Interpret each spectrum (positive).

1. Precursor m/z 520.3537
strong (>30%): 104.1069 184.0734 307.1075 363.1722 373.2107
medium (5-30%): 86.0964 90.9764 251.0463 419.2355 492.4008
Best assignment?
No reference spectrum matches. No confident formula. Fragments with one fitting formula: 104.1069 C5H14NO+, 86.0964 C5H12N+. Commonly read as 104.1069 (choline), though other structures fit. Retention 7.7 min.

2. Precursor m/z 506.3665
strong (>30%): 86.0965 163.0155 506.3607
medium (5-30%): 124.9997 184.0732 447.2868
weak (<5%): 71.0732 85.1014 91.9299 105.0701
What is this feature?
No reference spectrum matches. No confident formula. Fragments with one fitting formula: 105.0701 C8H9+, 86.0965 C5H12N+. Retention 6.9 min.

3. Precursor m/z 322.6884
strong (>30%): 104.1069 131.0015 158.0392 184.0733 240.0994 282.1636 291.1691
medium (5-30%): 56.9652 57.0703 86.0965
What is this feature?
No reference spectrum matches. No confident formula. Fragments with one fitting formula: 104.1069 C5H14NO+, 86.0965 C5H12N+, 57.0703 C4H9+. Commonly read as 104.1069 (choline), though other structures fit. Retention 6.9 min.

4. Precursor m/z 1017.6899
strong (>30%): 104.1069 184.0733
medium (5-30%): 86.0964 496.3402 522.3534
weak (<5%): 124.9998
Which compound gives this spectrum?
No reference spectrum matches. No confident formula. Fragments with one fitting formula: 104.1069 C5H14NO+, 86.0964 C5H12N+. Commonly read as 104.1069 (choline), though other structures fit. Retention 6.3 min.

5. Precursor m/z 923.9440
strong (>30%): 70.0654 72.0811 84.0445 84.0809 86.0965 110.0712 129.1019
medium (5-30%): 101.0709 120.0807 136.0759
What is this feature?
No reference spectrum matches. No confident formula. Fragments with one fitting formula: 136.0759 C8H10NO+, 120.0807 C8H10N+, 110.0712 C5H8N3+, 101.0709 C4H9N2O+, 86.0965 C5H12N+, 84.0809 C5H10N+, 84.0445 C4H6NO+, 72.0811 C4H10N+, 70.0654 C4H8N+. Commonly read as 136.0759 (tyrosine immonium), 120.0807 (phenylalanine immonium), 110.0712 (histidine immonium), though other structures fit. Retention 5.6 min.

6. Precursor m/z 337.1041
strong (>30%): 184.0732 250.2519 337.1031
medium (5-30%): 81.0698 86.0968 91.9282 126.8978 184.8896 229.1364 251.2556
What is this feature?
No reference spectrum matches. No confident formula. Fragments with one fitting formula: 86.0968 C5H12N+, 81.0698 C6H9+. Retention 7.6 min.

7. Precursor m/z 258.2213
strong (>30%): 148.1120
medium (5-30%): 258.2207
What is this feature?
C18H28N+; most likely C18H27N as [M+H]+. No structure assigned. Confidence 0.77. Retention 8.4 min.
Peak formulas, by exact mass: 258.2207 C18H28N+ (precursor); 148.1120 C10H14N+

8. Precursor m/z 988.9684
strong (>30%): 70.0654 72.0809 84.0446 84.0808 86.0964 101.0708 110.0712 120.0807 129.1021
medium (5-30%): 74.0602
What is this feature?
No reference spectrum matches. No confident formula. Fragments with one fitting formula: 129.1021 C6H13N2O+, 120.0807 C8H10N+, 110.0712 C5H8N3+, 101.0708 C4H9N2O+, 86.0964 C5H12N+, 84.0808 C5H10N+, 84.0446 C4H6NO+, 74.0602 C3H8NO+, 72.0809 C4H10N+, 70.0654 C4H8N+. Commonly read as 120.0807 (phenylalanine immonium), 110.0712 (histidine immonium), 86.0964 (leucine or isoleucine immonium), though other structures fit. Retention 5.6 min.

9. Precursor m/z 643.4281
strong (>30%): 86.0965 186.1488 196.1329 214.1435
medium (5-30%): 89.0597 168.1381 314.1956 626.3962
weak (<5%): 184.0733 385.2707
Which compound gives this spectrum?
[M+NH4]+ of C32H55N3O9; a weak lead is CCC1OC(=O)C(C(C)C)N(C)C(=O)C(C(C)C)OC(=O)C(C(C)C)N(C)C(=O)C(C(C)C)OC(=O)C(C(C)C)N(C)C1=O or something close to it. Likely class: Peptidomimetics. Confidence 0.52. Retention 7.0 min.
Peak formulas, by exact mass: 385.2707 C20H37N2O5+; 314.1956 C16H28NO5+; 214.1435 C11H20NO3+; 196.1329 C11H18NO2+; 186.1488 C10H20NO2+; 168.1381 C10H18NO+; 86.0965 C5H12N+
Candidates for C32H55N3O9 [M+NH4]+, with the chance of each: 20% CCC1OC(=O)C(C(C)C)N(C)C(=O)C(C(C)C)OC(=O)C(C(C)C)N(C)C(=O)C(C(C)C)OC(=O)C(C(C)C)N(C)C1=O; 16% enniatin B2, CC(C)C1NC(=O)C(C(C)C)OC(=O)C(C(C)C)N(C)C(=O)C(C(C)C)OC(=O)C(C(C)C)N(C)C(=O)C(C(C)C)OC1=O; 10% enniatin K1, CCC1C(=O)OC(C(C)C)C(=O)N(C)C(C(C)C)C(=O)OC(C(C)C)C(=O)N(C)C(C(C)C)C(=O)OC(C(C)C)C(=O)N1C; 54% other

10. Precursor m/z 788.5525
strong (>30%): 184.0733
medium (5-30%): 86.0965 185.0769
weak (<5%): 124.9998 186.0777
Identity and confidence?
Best ion formula, uncertain: C44H80NNaO7P+. A better scan would help confirm this. Confidence 0.72. Retention 7.5 min.
Peak formulas, by exact mass: 86.0965 C5H12N+

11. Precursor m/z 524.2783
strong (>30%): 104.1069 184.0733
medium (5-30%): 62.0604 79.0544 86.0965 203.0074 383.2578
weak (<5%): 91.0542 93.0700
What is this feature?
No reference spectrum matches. Tentative formulas, best first: C34H38NO4+ (78% of fragment height). Under C34H38NO4+: fragment formulas: 104.1069 C5H14NO+, 91.0542 C7H7+, 86.0965 C5H12N+, 79.0544 C6H7+, 62.0604 C2H8NO+. Retention 5.8 min.

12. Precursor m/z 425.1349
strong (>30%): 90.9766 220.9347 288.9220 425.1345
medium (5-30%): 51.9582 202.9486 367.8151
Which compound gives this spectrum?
Ion formula C22H26KO6+; adduct and structure open. Another ion of the same compound would help confirm this. Much of the strong signal is not assigned to this ion. Retention 5.4 min.

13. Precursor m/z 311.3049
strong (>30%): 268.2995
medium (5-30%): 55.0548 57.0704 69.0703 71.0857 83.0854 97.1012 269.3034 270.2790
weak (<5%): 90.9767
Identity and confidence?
C19H39N2O+; most likely C19H38N2O as [M+H]+. No structure assigned. A better scan would help confirm this. Confidence 0.82. Retention 7.9 min.
Peak formulas, by exact mass: 270.2790 C17H36NO+ (loss of C2H3N); 268.2995 C18H38N+ (loss of HNCO); 97.1012 C7H13+; 83.0854 C6H11+; 71.0857 C5H11+; 69.0703 C5H9+; 57.0704 C4H9+; 55.0548 C4H7+
Candidates for C19H38N2O [M+H]+, with the chance of each: 42% [(Z)-octadec-9-enyl]urea, CCCCCCCCC=CCCCCCCCCNC(N)=O; 58% other

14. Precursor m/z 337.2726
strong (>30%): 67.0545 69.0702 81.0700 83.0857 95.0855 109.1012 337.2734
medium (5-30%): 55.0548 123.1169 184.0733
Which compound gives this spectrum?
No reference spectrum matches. No confident formula. Fragments with one fitting formula: 123.1169 C9H15+, 109.1012 C8H13+, 95.0855 C7H11+, 83.0857 C6H11+, 81.0700 C6H9+, 69.0702 C5H9+, 67.0545 C5H7+, 55.0548 C4H7+. Retention 7.5 min.

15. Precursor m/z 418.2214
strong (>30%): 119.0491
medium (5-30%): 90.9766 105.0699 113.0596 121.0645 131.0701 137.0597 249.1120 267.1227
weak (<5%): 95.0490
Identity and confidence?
C23H32NO6+; most likely C23H28O6 as [M+NH4]+. No structure assigned. Confidence 0.82. Retention 5.4 min.
Peak formulas, by exact mass: 267.1227 C14H19O5+; 249.1120 C14H17O4+; 137.0597 C8H9O2+; 131.0701 C6H11O3+; 121.0645 C8H9O+; 119.0491 C8H7O+; 113.0596 C6H9O2+; 105.0699 C8H9+; 95.0490 C6H7O+

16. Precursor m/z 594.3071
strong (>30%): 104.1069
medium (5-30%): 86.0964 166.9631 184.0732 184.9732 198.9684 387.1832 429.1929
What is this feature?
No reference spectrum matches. No confident formula. Fragments with one fitting formula: 104.1069 C5H14NO+, 86.0964 C5H12N+. Commonly read as 104.1069 (choline), though other structures fit. Retention 6.6 min.

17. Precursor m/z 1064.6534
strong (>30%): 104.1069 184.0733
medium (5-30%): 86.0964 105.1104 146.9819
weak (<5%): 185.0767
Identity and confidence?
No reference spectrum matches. No confident formula. Fragments with one fitting formula: 104.1069 C5H14NO+, 86.0964 C5H12N+. Commonly read as 104.1069 (choline), though other structures fit. Retention 6.1 min.

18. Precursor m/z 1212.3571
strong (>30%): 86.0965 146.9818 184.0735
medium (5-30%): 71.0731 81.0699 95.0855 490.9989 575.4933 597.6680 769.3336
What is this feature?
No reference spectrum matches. No confident formula. Fragments with one fitting formula: 95.0855 C7H11+, 86.0965 C5H12N+, 81.0699 C6H9+. Retention 8.8 min.

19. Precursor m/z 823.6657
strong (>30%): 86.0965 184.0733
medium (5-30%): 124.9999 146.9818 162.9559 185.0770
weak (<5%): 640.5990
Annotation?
Best ion formula, uncertain: C46H93N2NaO6P+. Confidence 0.58. Retention 8.4 min.
Peak formulas, by exact mass: 640.5990 C41H79NNaO2+; 146.9818 C2H5NaO4P+; 86.0965 C5H12N+

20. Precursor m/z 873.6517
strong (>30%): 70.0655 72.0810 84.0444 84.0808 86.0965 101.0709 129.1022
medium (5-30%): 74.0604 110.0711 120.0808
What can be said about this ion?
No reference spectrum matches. No confident formula. Fragments with one fitting formula: 129.1022 C6H13N2O+, 120.0808 C8H10N+, 110.0711 C5H8N3+, 101.0709 C4H9N2O+, 86.0965 C5H12N+, 84.0808 C5H10N+, 84.0444 C4H6NO+, 74.0604 C3H8NO+, 72.0810 C4H10N+, 70.0655 C4H8N+. Commonly read as 120.0808 (phenylalanine immonium), 110.0711 (histidine immonium), 84.0808 (lysine or pipecolate immonium), though other structures fit. Retention 5.7 min.

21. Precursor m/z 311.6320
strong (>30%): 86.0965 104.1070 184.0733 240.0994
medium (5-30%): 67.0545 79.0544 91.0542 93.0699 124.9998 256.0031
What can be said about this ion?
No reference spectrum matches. No confident formula. Fragments with one fitting formula: 104.1070 C5H14NO+, 93.0699 C7H9+, 91.0542 C7H7+, 86.0965 C5H12N+, 79.0544 C6H7+, 67.0545 C5H7+. Commonly read as 104.1070 (choline), 91.0542 (benzyl or tropylium), though other structures fit. Retention 6.1 min.

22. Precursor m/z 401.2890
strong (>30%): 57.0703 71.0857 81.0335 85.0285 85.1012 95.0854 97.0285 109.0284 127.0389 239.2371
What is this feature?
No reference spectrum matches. No confident formula. Mass differences fit C6H10O5 to 239.2371. Fragments with one fitting formula: 127.0389 C6H7O3+, 109.0284 C6H5O2+, 97.0285 C5H5O2+, 95.0854 C7H11+, 85.1012 C6H13+, 85.0285 C4H5O2+, 81.0335 C5H5O+, 71.0857 C5H11+, 57.0703 C4H9+. Retention 6.9 min.

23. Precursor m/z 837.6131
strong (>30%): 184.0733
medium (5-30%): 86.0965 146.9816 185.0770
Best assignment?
Best ion formula, uncertain: C47H86N2O8P+. Retention 7.4 min.
Peak formulas, by exact mass: 184.0733 C5H15NO4P+; 86.0965 C5H12N+

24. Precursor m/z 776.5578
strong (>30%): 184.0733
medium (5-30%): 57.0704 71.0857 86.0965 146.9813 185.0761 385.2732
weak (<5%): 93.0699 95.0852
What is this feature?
Best ion formula, uncertain: C45H79NO7P+. Retention 7.9 min.
Peak formulas, by exact mass: 385.2732 C25H37O3+; 184.0733 C5H15NO4P+; 86.0965 C5H12N+; 71.0857 C5H11+; 57.0704 C4H9+

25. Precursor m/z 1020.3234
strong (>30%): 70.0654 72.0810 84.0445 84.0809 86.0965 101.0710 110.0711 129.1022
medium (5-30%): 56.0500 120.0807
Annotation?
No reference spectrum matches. No confident formula. Fragments with one fitting formula: 129.1022 C6H13N2O+, 120.0807 C8H10N+, 110.0711 C5H8N3+, 101.0710 C4H9N2O+, 86.0965 C5H12N+, 84.0809 C5H10N+, 84.0445 C4H6NO+, 72.0810 C4H10N+, 70.0654 C4H8N+, 56.0500 C3H6N+. Commonly read as 120.0807 (phenylalanine immonium), 110.0711 (histidine immonium), 86.0965 (leucine or isoleucine immonium), though other structures fit. Retention 5.4 min.

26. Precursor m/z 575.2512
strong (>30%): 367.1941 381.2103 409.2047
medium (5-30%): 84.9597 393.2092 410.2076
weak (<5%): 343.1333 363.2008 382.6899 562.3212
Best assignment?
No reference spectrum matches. Tentative formulas, best first: C27H43O11S+ (65% of fragment height). Retention 6.7 min.

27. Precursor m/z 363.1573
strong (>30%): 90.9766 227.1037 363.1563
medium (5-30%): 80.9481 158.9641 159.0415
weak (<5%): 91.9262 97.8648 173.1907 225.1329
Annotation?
Best ion formula, uncertain: C21H24NaO4+. A better scan would help confirm this. Retention 5.7 min.

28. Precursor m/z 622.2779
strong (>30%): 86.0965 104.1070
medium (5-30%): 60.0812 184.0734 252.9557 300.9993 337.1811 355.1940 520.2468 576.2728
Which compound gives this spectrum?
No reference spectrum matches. No confident formula. Mass differences fit CH2O2 to 576.2728. Fragments with one fitting formula: 104.1070 C5H14NO+, 86.0965 C5H12N+, 60.0812 C3H10N+. Commonly read as 104.1070 (choline), though other structures fit. Retention 6.4 min.
